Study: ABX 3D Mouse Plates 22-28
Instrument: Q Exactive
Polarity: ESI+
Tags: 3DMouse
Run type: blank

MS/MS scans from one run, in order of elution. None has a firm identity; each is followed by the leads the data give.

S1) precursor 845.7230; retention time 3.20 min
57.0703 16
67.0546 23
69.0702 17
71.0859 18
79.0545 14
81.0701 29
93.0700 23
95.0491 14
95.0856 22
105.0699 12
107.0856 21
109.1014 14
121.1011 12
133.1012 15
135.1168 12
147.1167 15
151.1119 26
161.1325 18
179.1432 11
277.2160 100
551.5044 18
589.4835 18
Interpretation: Ion formula probably C53H97O7+. This ion alone may not settle the call. Confidence 0.63.
Assigned peaks: 589.4835: C37H65O5+; 551.5044: C35H67O4+; 277.2160: C18H29O2+; 179.1432: C12H19O+; 161.1325: C12H17+; 151.1119: C10H15O+; 147.1167: C11H15+; 135.1168: C10H15+; 133.1012: C10H13+; 121.1011: C9H13+; 109.1014: C8H13+; 107.0856: C8H11+; 105.0699: C8H9+; 95.0856: C7H11+; 95.0491: C6H7O+; 93.0700: C7H9+; 81.0701: C6H9+; 79.0545: C6H7+; 71.0859: C5H11+; 69.0702: C5H9+; 67.0546: C5H7+; 57.0703: C4H9+

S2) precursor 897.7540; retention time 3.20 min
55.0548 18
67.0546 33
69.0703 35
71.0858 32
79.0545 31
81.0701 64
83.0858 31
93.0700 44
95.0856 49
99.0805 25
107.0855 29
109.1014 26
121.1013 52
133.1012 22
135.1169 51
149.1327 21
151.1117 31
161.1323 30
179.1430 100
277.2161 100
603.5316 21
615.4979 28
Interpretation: Unknown.

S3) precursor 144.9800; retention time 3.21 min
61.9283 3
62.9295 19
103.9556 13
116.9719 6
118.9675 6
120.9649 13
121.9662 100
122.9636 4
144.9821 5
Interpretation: Likely inorganic or metal-containing ion. Confidence 0.80.

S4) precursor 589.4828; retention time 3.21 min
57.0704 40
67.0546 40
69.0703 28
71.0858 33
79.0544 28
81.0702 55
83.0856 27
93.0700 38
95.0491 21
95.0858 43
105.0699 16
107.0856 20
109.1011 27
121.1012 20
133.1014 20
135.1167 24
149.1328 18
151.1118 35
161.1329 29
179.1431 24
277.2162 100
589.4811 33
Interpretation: Candidate ion formulas, none certain: C37H65O5+, score 0.84. If C37H65O5+: assigned ions: 277.2162 C18H29O2+, 179.1431 C12H19O+, 161.1329 C12H17+, 151.1118 C10H15O+, 149.1328 C11H17+, 135.1167 C10H15+, 133.1014 C10H13+, 121.1012 C9H13+, 109.1011 C8H13+, 107.0856 C8H11+, 105.0699 C8H9+, 95.0858 C7H11+, 95.0491 C6H7O+, 93.0700 C7H9+, 83.0856 C6H11+, 81.0702 C6H9+, 79.0544 C6H7+, 71.0858 C5H11+, 69.0703 C5H9+, 67.0546 C5H7+, 57.0704 C4H9+.

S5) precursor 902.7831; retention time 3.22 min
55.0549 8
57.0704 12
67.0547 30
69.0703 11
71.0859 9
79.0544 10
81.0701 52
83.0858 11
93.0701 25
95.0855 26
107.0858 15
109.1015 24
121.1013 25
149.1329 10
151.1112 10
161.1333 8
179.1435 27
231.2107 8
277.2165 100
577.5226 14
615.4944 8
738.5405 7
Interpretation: Unassigned.

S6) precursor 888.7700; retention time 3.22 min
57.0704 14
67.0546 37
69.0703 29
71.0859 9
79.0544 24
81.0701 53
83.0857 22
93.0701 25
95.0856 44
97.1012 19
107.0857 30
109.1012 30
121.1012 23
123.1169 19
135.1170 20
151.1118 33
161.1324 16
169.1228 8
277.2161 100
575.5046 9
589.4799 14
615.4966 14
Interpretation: Ion formula probably C55H102NO7+.
Assigned peaks: 615.4966: C39H67O5+; 589.4799: C37H65O5+; 575.5046: C37H67O4+; 277.2161: C18H29O2+; 169.1228: C10H17O2+; 161.1324: C12H17+; 151.1118: C10H15O+; 135.1170: C10H15+; 123.1169: C9H15+; 121.1012: C9H13+; 109.1012: C8H13+; 107.0857: C8H11+; 97.1012: C7H13+; 95.0856: C7H11+; 93.0701: C7H9+; 83.0857: C6H11+; 81.0701: C6H9+; 79.0544: C6H7+; 71.0859: C5H11+; 69.0703: C5H9+; 67.0546: C5H7+; 57.0704: C4H9+

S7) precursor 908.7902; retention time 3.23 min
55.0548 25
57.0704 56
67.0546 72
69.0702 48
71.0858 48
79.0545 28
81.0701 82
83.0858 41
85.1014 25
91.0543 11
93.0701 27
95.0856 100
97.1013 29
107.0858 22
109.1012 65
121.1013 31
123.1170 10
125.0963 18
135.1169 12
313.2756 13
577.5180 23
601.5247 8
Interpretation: Ion formula probably C55H106NO8+.
Assigned peaks: 577.5180: C37H69O4+; 135.1169: C10H15+; 125.0963: C8H13O+; 123.1170: C9H15+; 121.1013: C9H13+; 109.1012: C8H13+; 107.0858: C8H11+; 97.1013: C7H13+; 95.0856: C7H11+; 93.0701: C7H9+; 91.0543: C7H7+; 85.1014: C6H13+; 83.0858: C6H11+; 81.0701: C6H9+; 79.0545: C6H7+; 71.0858: C5H11+; 69.0702: C5H9+; 67.0546: C5H7+; 57.0704: C4H9+; 55.0548: C4H7+

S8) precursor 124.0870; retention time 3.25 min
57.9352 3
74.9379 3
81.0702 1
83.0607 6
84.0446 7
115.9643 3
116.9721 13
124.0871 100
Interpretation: Ion formula probably C6H10N3+.

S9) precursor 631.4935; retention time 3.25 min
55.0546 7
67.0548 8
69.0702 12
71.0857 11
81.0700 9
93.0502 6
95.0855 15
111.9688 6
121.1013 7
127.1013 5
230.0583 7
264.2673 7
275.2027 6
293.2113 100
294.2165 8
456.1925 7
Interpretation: Not annotated.

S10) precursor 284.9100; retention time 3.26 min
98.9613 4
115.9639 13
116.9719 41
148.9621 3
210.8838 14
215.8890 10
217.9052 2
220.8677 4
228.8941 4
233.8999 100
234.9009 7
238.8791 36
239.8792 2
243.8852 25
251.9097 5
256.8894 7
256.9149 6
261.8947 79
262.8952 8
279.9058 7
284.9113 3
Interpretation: Likely inorganic or metal-containing ion. Confidence 0.80.

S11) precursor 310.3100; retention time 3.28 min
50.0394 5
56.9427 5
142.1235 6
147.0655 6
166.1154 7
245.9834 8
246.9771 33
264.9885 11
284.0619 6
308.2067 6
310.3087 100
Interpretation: Ion formula probably C20H40NO+. May be an in-source fragment.

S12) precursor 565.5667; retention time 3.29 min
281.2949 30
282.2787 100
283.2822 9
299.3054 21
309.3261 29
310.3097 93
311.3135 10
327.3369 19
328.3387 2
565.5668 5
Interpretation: Tentatively N-[2-(hexadecanoylamino)ethyl]octadecanamide, CCCCCCCCCCCCCCCCCC(=O)NCCNC(=O)CCCCCCCCCCCCCCC or a related isomer (C36H72N2O2, [M+H]+). Likely class: Fatty Acyls. Confidence 0.52.
Candidates for C36H72N2O2 [M+H]+, with the chance of each: N-[2-(hexadecanoylamino)ethyl]octadecanamide, CCCCCCCCCCCCCCCCCC(=O)NCCNC(=O)CCCCCCCCCCCCCCC: 43%; something else: 57%
Assigned peaks: 565.5668: precursor; 327.3369: C20H43N2O+; 310.3097: C20H40NO+; 309.3261: C20H41N2+; 299.3054: C18H39N2O+; 282.2787: C18H36NO+; 281.2949: C18H37N2+

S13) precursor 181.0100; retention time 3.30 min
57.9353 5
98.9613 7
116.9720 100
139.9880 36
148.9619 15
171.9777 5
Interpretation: Likely inorganic or metal-containing ion. Confidence 0.80.

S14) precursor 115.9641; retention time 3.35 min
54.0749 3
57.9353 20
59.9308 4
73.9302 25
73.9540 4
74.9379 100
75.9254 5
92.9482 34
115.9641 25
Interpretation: Likely inorganic or metal-containing ion. Confidence 0.80.

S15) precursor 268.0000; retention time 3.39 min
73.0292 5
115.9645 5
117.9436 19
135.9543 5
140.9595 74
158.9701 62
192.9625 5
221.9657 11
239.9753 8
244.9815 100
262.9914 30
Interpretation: Likely inorganic or metal-containing ion. Confidence 0.80.
